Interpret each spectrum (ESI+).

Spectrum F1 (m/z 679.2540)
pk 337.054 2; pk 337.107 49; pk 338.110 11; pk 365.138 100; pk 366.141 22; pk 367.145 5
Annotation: Tentative formulas, best first: C27H43N4O14S+ (100% of fragment height). Retention time: 2.0 min.

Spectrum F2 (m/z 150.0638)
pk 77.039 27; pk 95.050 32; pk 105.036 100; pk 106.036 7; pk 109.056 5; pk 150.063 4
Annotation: The ion is C9H9O2+. What was isolated is the M+1 isotope of that ion. Retention time: 1.7 min.

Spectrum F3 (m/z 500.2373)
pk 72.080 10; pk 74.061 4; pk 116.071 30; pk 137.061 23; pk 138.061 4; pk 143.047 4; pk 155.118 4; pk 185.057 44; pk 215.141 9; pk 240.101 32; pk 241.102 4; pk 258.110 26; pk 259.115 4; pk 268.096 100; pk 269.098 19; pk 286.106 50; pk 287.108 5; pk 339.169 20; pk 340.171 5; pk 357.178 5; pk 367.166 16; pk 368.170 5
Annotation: By mass alone: 116.071 C5H10NO2+, 72.080 C4H10N+. Retention time: 2.2 min.

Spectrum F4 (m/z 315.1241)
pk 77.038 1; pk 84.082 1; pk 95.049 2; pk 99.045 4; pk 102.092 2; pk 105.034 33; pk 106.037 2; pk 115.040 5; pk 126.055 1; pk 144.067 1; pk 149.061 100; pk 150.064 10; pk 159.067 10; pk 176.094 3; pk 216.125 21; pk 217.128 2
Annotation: [M+H]+ of C18H18O5, probably Diethylene glycol dibenzoate, O=C(OCCOCCOC(=O)c1ccccc1)c1ccccc1. A better scan would help confirm this. (p = 0.83). Retention time: 1.6 min.
Structure candidates for C18H18O5 [M+H]+, most likely first: Diethylene glycol dibenzoate, O=C(OCCOCCOC(=O)c1ccccc1)c1ccccc1 0.83; other 0.17
Peak formulas, by exact mass: m/z 99.045 C5H7O2+; m/z 105.034 C7H5O+ benzoyl; m/z 115.040 C5H7O3+; m/z 149.061 C9H9O2+; m/z 159.067 C7H11O4+

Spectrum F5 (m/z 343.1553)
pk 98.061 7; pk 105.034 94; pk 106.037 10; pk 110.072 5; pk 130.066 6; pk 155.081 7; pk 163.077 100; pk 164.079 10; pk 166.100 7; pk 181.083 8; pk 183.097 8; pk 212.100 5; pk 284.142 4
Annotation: [M+H]+ of C20H22O5; best candidate, uncertain: Di(propylene glycol) dibenzoate, CC(COCC(C)OC(=O)c1ccccc1)OC(=O)c1ccccc1. Likely class: Benzene and substituted derivatives. (p = 0.59). Retention time: 1.1 min.
Structure candidates for C20H22O5 [M+H]+, most likely first: Di(propylene glycol) dibenzoate, CC(COCC(C)OC(=O)c1ccccc1)OC(=O)c1ccccc1 0.59; 2-(2-benzoyloxypropoxy)propyl benzoate, CC(COC(=O)c1ccccc1)OCC(C)OC(=O)c1ccccc1 0.11; 3-(3-benzoyloxypropoxy)propyl benzoate, O=C(OCCCOCCCOC(=O)c1ccccc1)c1ccccc1 0.10; 2-(1-benzoyloxypropan-2-yloxy)propyl benzoate, CC(COC(=O)c1ccccc1)OC(C)COC(=O)c1ccccc1 0.09; other 0.11
Peak formulas, by exact mass: m/z 105.034 C7H5O+; m/z 163.077 C10H11O2+

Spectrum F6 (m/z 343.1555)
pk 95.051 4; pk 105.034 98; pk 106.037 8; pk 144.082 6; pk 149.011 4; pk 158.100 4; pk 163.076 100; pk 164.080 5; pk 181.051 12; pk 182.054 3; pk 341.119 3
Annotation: [M+H]+ of C20H22O5; best candidate, uncertain: Di(propylene glycol) dibenzoate, CC(COCC(C)OC(=O)c1ccccc1)OC(=O)c1ccccc1. Likely class: Benzene and substituted derivatives. (p = 0.60). Retention time: 1.7 min.
Structure candidates for C20H22O5 [M+H]+, most likely first: Di(propylene glycol) dibenzoate, CC(COCC(C)OC(=O)c1ccccc1)OC(=O)c1ccccc1 0.60; 2-(2-benzoyloxypropoxy)propyl benzoate, CC(COC(=O)c1ccccc1)OCC(C)OC(=O)c1ccccc1 0.11; 3-(3-benzoyloxypropoxy)propyl benzoate, O=C(OCCCOCCCOC(=O)c1ccccc1)c1ccccc1 0.10; 2-(1-benzoyloxypropan-2-yloxy)propyl benzoate, CC(COC(=O)c1ccccc1)OC(C)COC(=O)c1ccccc1 0.09; other 0.10
Peak formulas, by exact mass: m/z 105.034 C7H5O+; m/z 163.076 C10H11O2+; m/z 181.051 C9H9O4+

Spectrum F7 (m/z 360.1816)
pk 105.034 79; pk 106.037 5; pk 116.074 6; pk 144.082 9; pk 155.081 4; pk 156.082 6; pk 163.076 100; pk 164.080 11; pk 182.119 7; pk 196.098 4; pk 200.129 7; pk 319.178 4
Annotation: [M+NH4]+ of C20H22O5; best candidate, uncertain: Di(propylene glycol) dibenzoate, CC(COCC(C)OC(=O)c1ccccc1)OC(=O)c1ccccc1. Likely class: Benzene and substituted derivatives. (p = 0.62). Retention time: 1.2 min.
Structure candidates for C20H22O5 [M+NH4]+, most likely first: Di(propylene glycol) dibenzoate, CC(COCC(C)OC(=O)c1ccccc1)OC(=O)c1ccccc1 0.62; 2-(2-benzoyloxypropoxy)propyl benzoate, CC(COC(=O)c1ccccc1)OCC(C)OC(=O)c1ccccc1 0.14; 2-(1-benzoyloxypropan-2-yloxy)propyl benzoate, CC(COC(=O)c1ccccc1)OC(C)COC(=O)c1ccccc1 0.06; 3-(3-benzoyloxypropoxy)propyl benzoate, O=C(OCCCOCCCOC(=O)c1ccccc1)c1ccccc1 0.04; other 0.14
Peak formulas, by exact mass: m/z 105.034 C7H5O+; m/z 156.082 C11H10N+; m/z 163.076 C10H11O2+; m/z 182.119 C10H16NO2+; m/z 196.098 C10H14NO3+; m/z 200.129 C10H18NO3+

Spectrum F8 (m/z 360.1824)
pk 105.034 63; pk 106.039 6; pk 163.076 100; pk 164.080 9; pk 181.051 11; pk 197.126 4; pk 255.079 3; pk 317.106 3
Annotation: [M+NH4]+ of C20H22O5; best candidate, uncertain: Di(propylene glycol) dibenzoate, CC(COCC(C)OC(=O)c1ccccc1)OC(=O)c1ccccc1. Likely class: Benzene and substituted derivatives. (p = 0.62). Retention time: 1.7 min.
Structure candidates for C20H22O5 [M+NH4]+, most likely first: Di(propylene glycol) dibenzoate, CC(COCC(C)OC(=O)c1ccccc1)OC(=O)c1ccccc1 0.62; 2-(2-benzoyloxypropoxy)propyl benzoate, CC(COC(=O)c1ccccc1)OCC(C)OC(=O)c1ccccc1 0.14; 2-(1-benzoyloxypropan-2-yloxy)propyl benzoate, CC(COC(=O)c1ccccc1)OC(C)COC(=O)c1ccccc1 0.06; 3-(3-benzoyloxypropoxy)propyl benzoate, O=C(OCCCOCCCOC(=O)c1ccccc1)c1ccccc1 0.04; other 0.14
Peak formulas, by exact mass: m/z 105.034 C7H5O+; m/z 163.076 C10H11O2+; m/z 181.051 C9H9O4+

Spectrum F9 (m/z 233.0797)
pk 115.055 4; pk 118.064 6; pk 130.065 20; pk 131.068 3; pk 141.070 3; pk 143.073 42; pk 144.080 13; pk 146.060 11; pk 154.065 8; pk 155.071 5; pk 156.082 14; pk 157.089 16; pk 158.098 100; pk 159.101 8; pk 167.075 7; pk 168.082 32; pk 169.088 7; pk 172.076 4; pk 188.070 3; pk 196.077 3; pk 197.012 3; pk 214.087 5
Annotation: The ion is C11H14NaO4+. Another ion of the same compound would help confirm this. Some main peaks are unassigned, so the spectrum may be mixed. Retention time: 1.9 min.

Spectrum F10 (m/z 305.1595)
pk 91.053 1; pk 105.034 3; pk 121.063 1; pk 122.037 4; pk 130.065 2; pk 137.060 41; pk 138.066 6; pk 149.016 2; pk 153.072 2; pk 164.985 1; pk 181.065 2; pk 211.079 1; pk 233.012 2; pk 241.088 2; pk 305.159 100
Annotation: [M+Na]+ of C12H26O7, probably Hexaethylene glycol, OCCOCCOCCOCCOCCOCCO. Another ion of the same compound would help confirm this. (p = 0.76). Retention time: 2.0 min.
Peak formulas, by exact mass: m/z 105.034 C7H5O+; m/z 122.037 C7H6O2+•; m/z 137.060 C8H9O2+; m/z 305.159 precursor

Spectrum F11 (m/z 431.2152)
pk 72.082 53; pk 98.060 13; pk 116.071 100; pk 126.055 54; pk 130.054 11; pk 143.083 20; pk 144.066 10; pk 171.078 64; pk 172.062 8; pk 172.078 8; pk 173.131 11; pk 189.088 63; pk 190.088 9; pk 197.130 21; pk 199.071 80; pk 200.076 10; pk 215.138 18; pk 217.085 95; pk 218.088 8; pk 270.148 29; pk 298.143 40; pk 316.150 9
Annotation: Likely formula C18H30N4O8 ([M+H]+, ion C18H31N4O8+). (p = 0.83). Retention time: 1.2 min.
Peak formulas, by exact mass: m/z 72.082 C4H10N+; m/z 98.060 C5H8NO+; m/z 116.071 C5H10NO2+; m/z 126.055 C6H8NO2+; m/z 130.054 C8H6N2+•; m/z 143.083 C6H11N2O2+; m/z 144.066 C6H10NO3+; m/z 171.078 C7H11N2O3+; m/z 172.062 C7H10NO4+; m/z 189.088 C7H13N2O4+; m/z 190.088 C11H12NO2+; m/z 197.130 C10H17N2O2+; m/z 298.143 C13H20N3O5+

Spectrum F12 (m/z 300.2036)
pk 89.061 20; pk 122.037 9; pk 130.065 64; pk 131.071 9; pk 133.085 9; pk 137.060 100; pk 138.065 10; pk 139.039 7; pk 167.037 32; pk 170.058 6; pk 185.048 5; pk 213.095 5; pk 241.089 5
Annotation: The ion is C12H30NO7+. A better scan would help confirm this. (p = 0.92). Retention time: 2.1 min.
Peak formulas, by exact mass: m/z 89.061 C4H9O2+; m/z 137.060 C8H9O2+; m/z 139.039 C7H7O3+

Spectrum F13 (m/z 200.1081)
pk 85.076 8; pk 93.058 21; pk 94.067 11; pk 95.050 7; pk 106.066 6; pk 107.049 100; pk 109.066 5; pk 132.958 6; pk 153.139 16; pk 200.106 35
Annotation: Tentative composition C13H14NO+. This spectrum alone may not be enough to confirm it. (p = 0.79). Retention time: 1.1 min.
Peak formulas, by exact mass: m/z 93.058 C6H7N+•; m/z 95.050 C6H7O+; m/z 106.066 C7H8N+; m/z 107.049 C7H7O+; m/z 109.066 C7H9O+; m/z 200.106 precursor

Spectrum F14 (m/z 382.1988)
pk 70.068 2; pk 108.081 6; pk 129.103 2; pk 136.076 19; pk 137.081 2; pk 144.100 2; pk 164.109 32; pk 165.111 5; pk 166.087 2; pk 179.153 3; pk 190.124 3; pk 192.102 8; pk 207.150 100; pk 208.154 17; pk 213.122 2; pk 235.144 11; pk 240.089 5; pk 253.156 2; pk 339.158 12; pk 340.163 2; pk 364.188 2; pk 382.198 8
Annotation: Tentative composition C18H28N3O6+. (p = 0.69). Retention time: 1.5 min.
Peak formulas, by exact mass: m/z 108.081 C7H10N+; m/z 136.076 C8H10NO+; m/z 164.109 C10H14NO+; m/z 207.150 C12H19N2O+; m/z 240.089 C11H14NO5+; m/z 339.158 C16H23N2O6+; m/z 382.198 precursor

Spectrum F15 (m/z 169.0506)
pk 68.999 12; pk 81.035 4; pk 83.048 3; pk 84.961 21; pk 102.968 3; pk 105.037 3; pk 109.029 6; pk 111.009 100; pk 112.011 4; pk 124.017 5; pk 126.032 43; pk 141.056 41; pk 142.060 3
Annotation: [M+H]+ of C8H8O4; best candidate, uncertain: 2,6-Dimethoxyquinone, COC1=CC(=O)C=C(OC)C1=O. Likely class: Organooxygen compounds. (p = 0.60). Retention time: 1.8 min.
Structure candidates for C8H8O4 [M+H]+, most likely first: 2,6-Dimethoxyquinone, COC1=CC(=O)C=C(OC)C1=O 0.60; 2,5-Dimethoxy-1,4-benzoquinone, COC1=CC(=O)C(OC)=CC1=O 0.14; 4,5-dimethoxycyclohexa-3,5-diene-1,2-dione, COC1=CC(=O)C(=O)C=C1OC 0.05; 3,5-dimethoxycyclohexa-3,5-diene-1,2-dione, COC1=CC(=O)C(=O)C(OC)=C1 0.04; other 0.17
Peak formulas, by exact mass: m/z 109.029 C6H5O2+; m/z 111.009 C5H3O3+; m/z 126.032 C6H6O3+•; m/z 141.056 C7H9O3+

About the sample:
Organism: Homo sapiens
MS platform: maXis
Preparation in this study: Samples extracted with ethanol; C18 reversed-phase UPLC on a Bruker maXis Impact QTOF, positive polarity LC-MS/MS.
Material: feces
Clinical group: healthy late preterm infant
Method: C18 RP-UPLC maXis Impact positive mode
